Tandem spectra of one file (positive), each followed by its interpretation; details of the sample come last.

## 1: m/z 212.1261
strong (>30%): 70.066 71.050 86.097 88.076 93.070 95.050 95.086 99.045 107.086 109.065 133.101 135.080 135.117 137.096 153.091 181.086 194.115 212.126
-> Precursor loses H2O to 194.115, CH5N to 181.086. Fragments with one fitting formula: 137.096 C9H13O+, 135.080 C9H11O+, 88.076 C4H10NO+, 86.097 C5H12N+, 71.050 C4H7O+, 70.066 C4H8N+. Possible markers: 86.097 (leucine or isoleucine immonium), 70.066 (proline immonium). No formula scored well. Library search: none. RT 2.6 min.

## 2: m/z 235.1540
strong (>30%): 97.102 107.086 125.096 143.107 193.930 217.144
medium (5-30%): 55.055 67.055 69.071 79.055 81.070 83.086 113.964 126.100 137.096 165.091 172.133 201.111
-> Precursor loses H2O to 217.144. Fragment formulas: 125.096 C8H13O+, 97.102 C7H13+. Tentatively the lipid MG 8:0;O (C11H22O5, [M+H]+). RT 2.6 min.

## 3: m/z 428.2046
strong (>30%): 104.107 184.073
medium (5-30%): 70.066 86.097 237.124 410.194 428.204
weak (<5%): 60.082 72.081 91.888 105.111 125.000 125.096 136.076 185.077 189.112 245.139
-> Fragments: 184.073 C5H15NO4P+, 104.107 C5H14NO+. Probably LPC 9:1;O2, C17H34NO9P, as [M+H]+. RT 2.6 min.

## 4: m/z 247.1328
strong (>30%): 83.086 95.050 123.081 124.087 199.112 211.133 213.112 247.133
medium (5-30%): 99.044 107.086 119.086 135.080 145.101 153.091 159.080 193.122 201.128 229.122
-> Precursor loses H2O to 229.122, CH2O2 to 201.128. Fragments with one fitting formula: 145.101 C11H13+, 135.080 C9H11O+, 124.087 C6H10N3+, 123.081 C8H11O+, 107.086 C8H11+, 99.044 C5H7O2+, 95.050 C6H7O+, 83.086 C6H11+. No formula scored well. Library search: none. RT 2.5 min.

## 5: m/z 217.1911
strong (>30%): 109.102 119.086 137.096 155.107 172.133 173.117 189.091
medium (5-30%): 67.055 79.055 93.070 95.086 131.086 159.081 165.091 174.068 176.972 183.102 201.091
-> Precursor loses C2H7N to 172.133. Ion formula probably C11H25N2O2+. This ion alone may not settle the call. Much of the strong signal is not assigned to this ion. RT 2.6 min.

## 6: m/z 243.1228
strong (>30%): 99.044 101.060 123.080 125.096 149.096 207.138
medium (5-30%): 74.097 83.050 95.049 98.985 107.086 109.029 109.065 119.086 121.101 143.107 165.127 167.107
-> Main product ions: 149.096 C10H13O+, 125.096 C8H13O+, 101.060 C5H9O2+, 99.044 C5H7O2+. Ion C12H19O5+, likely [M+H]+ of C12H18O5; structure open. RT 2.4 min.

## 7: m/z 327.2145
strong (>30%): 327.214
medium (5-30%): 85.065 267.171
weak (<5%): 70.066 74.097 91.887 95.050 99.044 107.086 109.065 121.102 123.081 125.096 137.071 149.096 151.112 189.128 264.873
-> Fragments with one fitting formula: 125.096 C8H13O+, 123.081 C8H11O+, 109.065 C7H9O+, 107.086 C8H11+, 99.044 C5H7O2+, 85.065 C5H9O+, 74.097 C4H12N+, 70.066 C4H8N+. Possible markers: 70.066 (proline immonium). No formula scored well. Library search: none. RT 2.7 min.

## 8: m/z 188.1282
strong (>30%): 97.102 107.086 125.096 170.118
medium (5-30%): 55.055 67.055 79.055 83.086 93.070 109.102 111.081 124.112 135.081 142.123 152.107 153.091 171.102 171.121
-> Precursor loses H2O to 170.118, H2O + NH3 to 153.091, CH2O2 to 142.123, CH2O2 + H2O to 124.112. Tentatively 9-amino-9-oxononanoic acid, NC(=O)CCCCCCCC(=O)O (C9H17NO3, [M+H]+). Class: Fatty Acyls. RT 2.5 min.
Ranked candidates for C9H17NO3 [M+H]+: 9-amino-9-oxononanoic acid, NC(=O)CCCCCCCC(=O)O, p=0.51; 8-amino-7-oxononanoic acid, CC(N)C(=O)CCCCCC(=O)O, p=0.07; 8-amino-2-methyl-8-oxooctanoic acid, CC(CCCCCC(N)=O)C(=O)O, p=0.05; something else, p=0.37

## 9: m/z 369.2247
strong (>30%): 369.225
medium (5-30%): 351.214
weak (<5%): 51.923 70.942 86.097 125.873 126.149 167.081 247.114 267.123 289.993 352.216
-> Fragments with one fitting formula: 86.097 C5H12N+. Possible markers: 86.097 (leucine or isoleucine immonium). No formula scored well. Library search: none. RT 2.6 min.

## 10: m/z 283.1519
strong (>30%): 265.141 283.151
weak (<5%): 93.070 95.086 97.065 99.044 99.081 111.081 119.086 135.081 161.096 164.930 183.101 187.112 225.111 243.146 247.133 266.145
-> Precursor loses H2O to 265.141. Fragments: 265.141 C13H22NaO4+, 99.044 C5H7O2+, 95.086 C7H11+, 93.070 C7H9+. Ion formula probably C13H24NaO5+. RT 2.5 min.

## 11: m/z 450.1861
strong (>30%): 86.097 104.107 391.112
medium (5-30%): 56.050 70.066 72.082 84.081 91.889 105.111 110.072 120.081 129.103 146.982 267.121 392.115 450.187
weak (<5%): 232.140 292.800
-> Assigned ions: 104.107 C5H14NO+, 86.097 C5H12N+, 70.066 C4H8N+. Tentatively the lipid LPC 9:1;O2 (C17H34NO9P, [M+Na]+). RT 2.6 min.

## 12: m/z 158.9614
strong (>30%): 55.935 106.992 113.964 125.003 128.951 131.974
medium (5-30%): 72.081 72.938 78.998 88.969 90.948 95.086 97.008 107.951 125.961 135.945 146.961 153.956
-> Reads as inorganic or metal-containing ion. RT 2.5 min.

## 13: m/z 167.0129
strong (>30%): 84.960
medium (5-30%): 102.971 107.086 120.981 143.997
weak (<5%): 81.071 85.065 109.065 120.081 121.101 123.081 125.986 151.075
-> Likely calcium adduct ion: CaC5H7N2O2+. RT 2.6 min.

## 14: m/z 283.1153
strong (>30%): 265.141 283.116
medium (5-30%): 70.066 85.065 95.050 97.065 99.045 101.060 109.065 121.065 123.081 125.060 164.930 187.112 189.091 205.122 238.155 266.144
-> Fragments with one fitting formula: 125.060 C7H9O2+, 123.081 C8H11O+, 109.065 C7H9O+, 101.060 C5H9O2+, 99.045 C5H7O2+, 97.065 C6H9O+, 95.050 C6H7O+, 70.066 C4H8N+. No formula scored well. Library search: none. RT 2.4 min.

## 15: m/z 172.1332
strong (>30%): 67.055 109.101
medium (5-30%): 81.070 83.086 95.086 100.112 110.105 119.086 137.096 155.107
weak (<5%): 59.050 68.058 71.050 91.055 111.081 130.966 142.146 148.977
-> Precursor loses NH3 to 155.107. Main product ions: 155.107 C9H15O2+, 119.086 C9H11+, 109.101 C8H13+, 67.055 C5H7+. Ion C9H18NO2+, likely [M+NH4]+ of C9H14O2; structure open. RT 2.5 min.

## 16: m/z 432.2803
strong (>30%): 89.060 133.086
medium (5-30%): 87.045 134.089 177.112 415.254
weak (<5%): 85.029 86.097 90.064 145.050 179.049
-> [M+NH4]+ of C18H38O10, probably Nonaethylene glycol, OCCOCCOCCOCCOCCOCCOCCOCCOCCO. RT 2.5 min.
Ranked candidates for C18H38O10 [M+NH4]+: Nonaethylene glycol, OCCOCCOCCOCCOCCOCCOCCOCCOCCO, p=0.87; something else, p=0.13

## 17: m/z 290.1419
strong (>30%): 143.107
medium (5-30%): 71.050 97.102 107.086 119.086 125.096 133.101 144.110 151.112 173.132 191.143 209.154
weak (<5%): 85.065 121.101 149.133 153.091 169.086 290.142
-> Candidate ion formulas, none certain: C13H24NO4S+ (90% of fragment height). The first would be C13H23NO4S as [M+H]+. Assuming C13H24NO4S+: fragments: 209.154 C13H21O2+, 143.107 C8H15O2+, 125.096 C8H13O+, 107.086 C8H11+. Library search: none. RT 2.5 min.

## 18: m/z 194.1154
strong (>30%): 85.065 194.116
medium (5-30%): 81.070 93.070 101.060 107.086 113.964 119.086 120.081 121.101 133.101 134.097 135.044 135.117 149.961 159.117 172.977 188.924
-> Fragments with one fitting formula: 120.081 C8H10N+, 101.060 C5H9O2+, 85.065 C5H9O+, 81.070 C6H9+. Possible markers: 120.081 (phenylalanine immonium). No formula scored well. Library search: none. RT 2.5 min.

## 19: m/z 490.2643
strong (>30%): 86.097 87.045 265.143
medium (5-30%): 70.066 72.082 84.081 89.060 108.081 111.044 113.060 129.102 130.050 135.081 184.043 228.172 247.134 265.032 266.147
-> Main product ions: 265.143 C15H21O4+, 247.134 C15H19O3+, 87.045 C4H7O2+. Ion formula probably C23H40NO10+. RT 2.5 min.

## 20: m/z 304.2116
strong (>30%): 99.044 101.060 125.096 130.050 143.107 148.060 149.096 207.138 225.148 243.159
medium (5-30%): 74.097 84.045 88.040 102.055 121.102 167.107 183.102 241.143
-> Assigned ions: 225.148 C13H21O3+, 207.138 C13H19O2+, 143.107 C8H15O2+. Ion formula probably C15H30NO5+. RT 2.5 min.

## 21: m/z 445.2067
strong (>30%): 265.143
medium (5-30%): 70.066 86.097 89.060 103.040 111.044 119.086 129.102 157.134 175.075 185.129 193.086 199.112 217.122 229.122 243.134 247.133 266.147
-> Precursor loses C6H12O6 to 265.143. Fragments with one fitting formula: 157.134 C8H17N2O+, 129.102 C6H13N2O+, 119.086 C9H11+, 111.044 C6H7O2+, 103.040 C4H7O3+, 89.060 C4H9O2+, 86.097 C5H12N+. Possible markers: 86.097 (leucine or isoleucine immonium). No formula scored well. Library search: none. RT 2.5 min.

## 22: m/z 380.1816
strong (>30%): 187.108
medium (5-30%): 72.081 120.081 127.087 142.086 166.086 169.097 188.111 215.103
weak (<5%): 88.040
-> Fragments: 215.103 C9H15N2O4+, 187.108 C8H15N2O3+, 166.086 C9H12NO2+, 142.086 C7H12NO2+, 120.081 C8H10N+, 72.081 C4H10N+. Tentatively Asp-Val-Phe, CC(C)C(NC(=O)C(N)CC(=O)O)C(=O)NC(Cc1ccccc1)C(=O)O or a related isomer (C18H25N3O6, [M+H]+). RT 2.5 min.
Ranked candidates for C18H25N3O6 [M+H]+: Asp-Val-Phe, CC(C)C(NC(=O)C(N)CC(=O)O)C(=O)NC(Cc1ccccc1)C(=O)O, p=0.68; something else, p=0.32

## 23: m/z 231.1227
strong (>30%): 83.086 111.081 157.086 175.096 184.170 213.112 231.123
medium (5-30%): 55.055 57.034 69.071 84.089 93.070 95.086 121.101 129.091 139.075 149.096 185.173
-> Precursor loses H2O to 213.112, C6H10O5 to 69.071. Peaks explained: 213.112 C11H17O4+, 175.096 C8H15O4+, 157.086 C8H13O3+, 111.081 C7H11O+, 83.086 C6H11+, 55.055 C4H7+. Ion C11H19O5+, likely [M+H]+ of C11H18O5; structure open. RT 2.6 min.
Ranked candidates for C11H18O5 [M+H]+: 8-(oxiran-2-ylmethoxy)-8-oxooctanoic acid, O=C(O)CCCCCCC(=O)OCC1CO1, p=0.23; something else, p=0.77

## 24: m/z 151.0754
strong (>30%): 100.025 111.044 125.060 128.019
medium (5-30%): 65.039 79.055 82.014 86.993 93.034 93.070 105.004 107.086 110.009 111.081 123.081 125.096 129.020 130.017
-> Precursor loses CO to 123.081, CO2 to 107.086. Peaks explained: 125.060 C7H9O2+, 123.081 C8H11O+, 111.044 C6H7O2+, 93.070 C7H9+. Ion formula probably C9H11O2+. Much of the strong signal is not assigned to this ion. RT 2.4 min.

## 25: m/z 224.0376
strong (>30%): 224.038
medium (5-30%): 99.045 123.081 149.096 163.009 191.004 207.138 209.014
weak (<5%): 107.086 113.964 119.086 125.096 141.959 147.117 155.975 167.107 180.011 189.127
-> Precursor loses C5H8 to 155.975. Peaks explained: 180.011 C8H6NO2S+, 113.964 C3NO2S+, 99.045 C5H7O2+. Ion C10H10NO3S+, likely [M+H]+ of C10H9NO3S; structure open. RT 2.7 min.

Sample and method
Sample origin: Homo sapiens
Mass spectrometer: Q Exactive
Study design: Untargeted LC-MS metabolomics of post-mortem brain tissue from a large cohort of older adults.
Sample metadata: material: brain tissue
Dataset: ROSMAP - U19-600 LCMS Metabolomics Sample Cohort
Tags: brain
